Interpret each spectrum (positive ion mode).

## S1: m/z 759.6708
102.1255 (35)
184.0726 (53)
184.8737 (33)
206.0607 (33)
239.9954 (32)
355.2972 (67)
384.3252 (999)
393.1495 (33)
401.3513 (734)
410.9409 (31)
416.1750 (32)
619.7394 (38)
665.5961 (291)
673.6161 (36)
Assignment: Formula candidates: C44H92N2O5P+ 0.20. It comes off at 32.9 min.

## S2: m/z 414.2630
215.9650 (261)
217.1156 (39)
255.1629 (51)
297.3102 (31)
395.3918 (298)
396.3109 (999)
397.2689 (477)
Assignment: Composition C25H36NO4+; not identified further. This scan alone may not settle the call. Some main peaks are unassigned, so the spectrum may be mixed. It comes off at 32.9 min.

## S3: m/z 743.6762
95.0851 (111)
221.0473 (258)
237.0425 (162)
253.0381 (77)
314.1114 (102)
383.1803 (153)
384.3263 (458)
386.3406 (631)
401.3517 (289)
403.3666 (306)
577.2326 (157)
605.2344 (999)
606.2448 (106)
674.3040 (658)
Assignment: By mass alone: 95.0851 C7H11+. It comes off at 33.0 min.

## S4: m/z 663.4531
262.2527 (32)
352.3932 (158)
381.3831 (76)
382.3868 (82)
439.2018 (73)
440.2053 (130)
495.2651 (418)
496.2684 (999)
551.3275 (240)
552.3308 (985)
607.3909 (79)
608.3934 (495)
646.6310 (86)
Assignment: Composition C42H64O4P+; not identified further. It comes off at 33.0 min.

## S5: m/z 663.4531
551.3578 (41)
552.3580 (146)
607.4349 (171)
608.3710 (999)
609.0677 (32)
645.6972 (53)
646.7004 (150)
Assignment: Composition C42H64O4P+; not identified further. This scan alone may not settle the call. Some main peaks are unassigned, so the spectrum may be mixed. It comes off at 33.0 min.

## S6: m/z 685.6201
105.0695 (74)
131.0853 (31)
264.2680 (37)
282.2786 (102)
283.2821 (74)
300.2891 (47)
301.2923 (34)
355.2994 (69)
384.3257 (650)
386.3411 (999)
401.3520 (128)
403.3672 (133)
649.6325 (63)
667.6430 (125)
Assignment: Tentative composition C44H81N2O3+. Confidence 0.67. It comes off at 33.0 min.
Structure candidates for C44H80N2O3 [M+H]+, most likely first: CCCCCCCCCCCCCCCCCC(=O)NCc1cccc(CNC(=O)CCCCCCCCCCC(O)CCCCCC)c1, p=0.15; CCCCCCCCCCCCCCCCCC(=O)NCc1ccc(CNC(=O)CCCCCCCCCCC(O)CCCCCC)cc1 (in silico), p=0.04; not listed, p=0.81

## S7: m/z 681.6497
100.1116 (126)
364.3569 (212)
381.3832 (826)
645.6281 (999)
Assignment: Neutral losses: 2 H2O to 645.6281. Tentatively CCCCCCC(O)CCCCCCCCCCC(=O)NCCCCCCNC(=O)CCCCCCCCCCC(O)CCCCCC or a related isomer (C42H84N2O4, [M+H]+). Class: Fatty Acyls. Confidence 0.58. It comes off at 33.1 min.
Structure candidates for C42H84N2O4 [M+H]+, most likely first: CCCCCCC(O)CCCCCCCCCCC(=O)NCCCCCCNC(=O)CCCCCCCCCCC(O)CCCCCC, p=0.58; not listed, p=0.42

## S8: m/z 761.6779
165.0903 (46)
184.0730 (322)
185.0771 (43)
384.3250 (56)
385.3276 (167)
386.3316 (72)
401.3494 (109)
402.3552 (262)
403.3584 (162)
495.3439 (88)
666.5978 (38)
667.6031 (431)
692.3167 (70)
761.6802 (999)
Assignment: No annotation. It comes off at 33.1 min.

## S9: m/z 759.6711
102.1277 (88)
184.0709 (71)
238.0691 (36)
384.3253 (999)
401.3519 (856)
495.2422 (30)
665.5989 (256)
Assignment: By mass alone: 102.1277 C6H16N+. Formula candidates: C44H92N2O5P+ 0.26; C51H87N2O2+ 0.12. It comes off at 33.1 min.

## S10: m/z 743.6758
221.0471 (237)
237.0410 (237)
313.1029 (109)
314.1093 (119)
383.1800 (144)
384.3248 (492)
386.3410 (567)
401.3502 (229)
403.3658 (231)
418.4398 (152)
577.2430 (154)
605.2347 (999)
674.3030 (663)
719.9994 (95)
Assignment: Tentative composition C49H88N2NaO+. This scan alone may not settle the call. It comes off at 33.2 min.

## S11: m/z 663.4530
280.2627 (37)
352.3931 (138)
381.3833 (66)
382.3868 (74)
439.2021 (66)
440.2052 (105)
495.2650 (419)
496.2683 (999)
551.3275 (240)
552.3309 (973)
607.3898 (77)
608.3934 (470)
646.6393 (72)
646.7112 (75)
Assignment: Composition C42H64O4P+; not identified further. It comes off at 33.2 min.

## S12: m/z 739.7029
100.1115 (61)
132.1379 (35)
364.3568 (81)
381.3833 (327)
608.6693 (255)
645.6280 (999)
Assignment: By mass alone: 100.1115 C6H14N+. Formula candidates: C49H91N2O2+ 0.53. It comes off at 33.2 min.

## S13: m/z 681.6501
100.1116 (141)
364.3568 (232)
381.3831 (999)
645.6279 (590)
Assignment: Neutral losses: 2 H2O to 645.6279. Tentatively CCCCCCC(O)CCCCCCCCCCC(=O)NCCCCCCNC(=O)CCCCCCCCCCC(O)CCCCCC or a related isomer (C42H84N2O4, [M+H]+). Class: Fatty Acyls. Confidence 0.59. It comes off at 33.2 min.
Structure candidates for C42H84N2O4 [M+H]+, most likely first: CCCCCCC(O)CCCCCCCCCCC(=O)NCCCCCCNC(=O)CCCCCCCCCCC(O)CCCCCC, p=0.59; not listed, p=0.41

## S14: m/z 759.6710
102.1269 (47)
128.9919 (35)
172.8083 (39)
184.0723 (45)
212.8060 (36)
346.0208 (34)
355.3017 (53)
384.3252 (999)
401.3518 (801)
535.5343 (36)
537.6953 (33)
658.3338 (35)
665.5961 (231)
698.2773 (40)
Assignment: Formula candidates: C44H92N2O5P+ 0.18. It comes off at 33.3 min.

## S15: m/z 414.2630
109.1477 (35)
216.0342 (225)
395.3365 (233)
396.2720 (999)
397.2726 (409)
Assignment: Composition C25H36NO4+; not identified further. This scan alone may not settle the call. Some main peaks are unassigned, so the spectrum may be mixed. It comes off at 33.3 min.

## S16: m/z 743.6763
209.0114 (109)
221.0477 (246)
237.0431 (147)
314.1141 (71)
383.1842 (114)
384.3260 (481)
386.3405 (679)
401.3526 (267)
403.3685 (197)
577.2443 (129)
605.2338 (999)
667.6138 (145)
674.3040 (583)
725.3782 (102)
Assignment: Tentative composition C49H88N2NaO+. This scan alone may not settle the call. It comes off at 33.3 min.

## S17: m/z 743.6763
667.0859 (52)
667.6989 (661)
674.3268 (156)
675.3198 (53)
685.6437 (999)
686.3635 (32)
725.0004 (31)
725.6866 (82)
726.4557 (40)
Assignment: Tentative composition C49H88N2NaO+. This scan alone may not settle the call. It comes off at 33.4 min.

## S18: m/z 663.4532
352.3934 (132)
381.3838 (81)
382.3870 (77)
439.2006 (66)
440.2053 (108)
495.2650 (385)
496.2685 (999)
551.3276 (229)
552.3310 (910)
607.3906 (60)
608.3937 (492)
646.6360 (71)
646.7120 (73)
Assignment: Composition C42H64O4P+; not identified further. It comes off at 33.4 min.

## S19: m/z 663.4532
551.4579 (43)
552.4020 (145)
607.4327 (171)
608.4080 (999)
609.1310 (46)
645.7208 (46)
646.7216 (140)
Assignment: Composition C42H64O4P+; not identified further. This scan alone may not settle the call. Some main peaks are unassigned, so the spectrum may be mixed. It comes off at 33.4 min.

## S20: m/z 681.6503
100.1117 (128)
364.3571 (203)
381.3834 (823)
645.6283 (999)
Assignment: Neutral losses: 2 H2O to 645.6283. Tentatively CCCCCCC(O)CCCCCCCCCCC(=O)NCCCCCCNC(=O)CCCCCCCCCCC(O)CCCCCC or a related isomer (C42H84N2O4, [M+H]+). Class: Fatty Acyls. Confidence 0.58. It comes off at 33.4 min.
Structure candidates for C42H84N2O4 [M+H]+, most likely first: CCCCCCC(O)CCCCCCCCCCC(=O)NCCCCCCNC(=O)CCCCCCCCCCC(O)CCCCCC, p=0.58; not listed, p=0.42

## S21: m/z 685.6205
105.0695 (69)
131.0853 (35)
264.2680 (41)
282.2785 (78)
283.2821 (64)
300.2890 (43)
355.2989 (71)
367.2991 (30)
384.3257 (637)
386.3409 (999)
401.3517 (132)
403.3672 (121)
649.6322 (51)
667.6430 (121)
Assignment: Tentative composition C44H81N2O3+. Confidence 0.67. It comes off at 33.4 min.
Structure candidates for C44H80N2O3 [M+H]+, most likely first: CCCCCCCCCCCCCCCCCC(=O)NCc1cccc(CNC(=O)CCCCCCCCCCC(O)CCCCCC)c1, p=0.15; CCCCCCCCCCCCCCCCCC(=O)NCc1ccc(CNC(=O)CCCCCCCCCCC(O)CCCCCC)cc1 (in silico), p=0.04; not listed, p=0.81

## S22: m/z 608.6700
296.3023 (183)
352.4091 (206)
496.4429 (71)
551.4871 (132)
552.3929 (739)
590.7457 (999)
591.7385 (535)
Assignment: Likely inorganic or metal-containing ion. This scan alone may not settle the call. Confidence 0.78. It comes off at 33.5 min.

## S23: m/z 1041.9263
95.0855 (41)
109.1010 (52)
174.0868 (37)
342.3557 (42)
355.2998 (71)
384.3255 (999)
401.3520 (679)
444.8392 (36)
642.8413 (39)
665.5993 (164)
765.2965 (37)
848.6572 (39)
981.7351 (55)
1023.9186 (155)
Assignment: Neutral losses: H2O to 1023.9186. By mass alone: 109.1010 C8H13+. It comes off at 33.5 min.

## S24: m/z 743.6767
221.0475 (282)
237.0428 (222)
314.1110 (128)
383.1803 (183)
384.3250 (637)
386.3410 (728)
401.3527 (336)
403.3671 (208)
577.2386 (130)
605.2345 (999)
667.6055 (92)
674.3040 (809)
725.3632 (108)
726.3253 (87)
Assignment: Tentative composition C49H88N2NaO+. This scan alone may not settle the call. It comes off at 33.6 min.

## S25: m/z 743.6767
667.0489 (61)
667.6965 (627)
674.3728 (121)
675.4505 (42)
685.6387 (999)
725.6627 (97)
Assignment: Tentative composition C49H88N2NaO+. This scan alone may not settle the call. It comes off at 33.6 min.

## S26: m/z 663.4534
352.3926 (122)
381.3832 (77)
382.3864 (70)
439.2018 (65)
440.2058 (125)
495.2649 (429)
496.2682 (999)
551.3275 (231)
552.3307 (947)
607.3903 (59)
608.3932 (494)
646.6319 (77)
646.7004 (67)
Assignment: Composition C42H64O4P+; not identified further. Some main peaks are unassigned, so the spectrum may be mixed. It comes off at 33.6 min.

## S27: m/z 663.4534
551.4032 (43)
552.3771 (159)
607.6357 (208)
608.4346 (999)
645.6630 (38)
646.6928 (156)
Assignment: [M+H]+ of C42H63O4P, probably Tris(2,4-di-tert-butylphenyl)phosphate, CC(C)(C)c1ccc(OP(=O)(Oc2ccc(C(C)(C)C)cc2C(C)(C)C)Oc2ccc(C(C)(C)C)cc2C(C)(C)C)c(C(C)(C)C)c1. Class: Organic phosphoric acids and derivatives. This scan alone may not settle the call. Confidence 0.77. It comes off at 33.6 min.
Structure candidates for C42H63O4P [M+H]+, most likely first: Tris(2,4-di-tert-butylphenyl)phosphate, CC(C)(C)c1ccc(OP(=O)(Oc2ccc(C(C)(C)C)cc2C(C)(C)C)Oc2ccc(C(C)(C)C)cc2C(C)(C)C)c(C(C)(C)C)c1, p=0.77; not listed, p=0.23

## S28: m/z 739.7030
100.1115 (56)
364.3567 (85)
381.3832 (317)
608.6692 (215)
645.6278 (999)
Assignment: By mass alone: 100.1115 C6H14N+. Formula candidates: C49H91N2O2+ 0.49. It comes off at 33.6 min.

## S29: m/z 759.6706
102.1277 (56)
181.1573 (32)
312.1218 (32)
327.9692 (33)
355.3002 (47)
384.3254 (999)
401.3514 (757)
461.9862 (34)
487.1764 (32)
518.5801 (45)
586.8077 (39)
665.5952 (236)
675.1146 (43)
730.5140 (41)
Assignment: By mass alone: 102.1277 C6H16N+. Formula candidates: C44H92N2O5P+ 0.15. It comes off at 33.6 min.

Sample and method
Source given for the study: soil microbial community
Instrument: LTQ Orbitrap Velos Pro
Treatment: rewetting with water to 19% gravimetric water
Material: arid grassland soil
Method: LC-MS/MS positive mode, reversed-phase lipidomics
Time: 90 min after wet-up
Title: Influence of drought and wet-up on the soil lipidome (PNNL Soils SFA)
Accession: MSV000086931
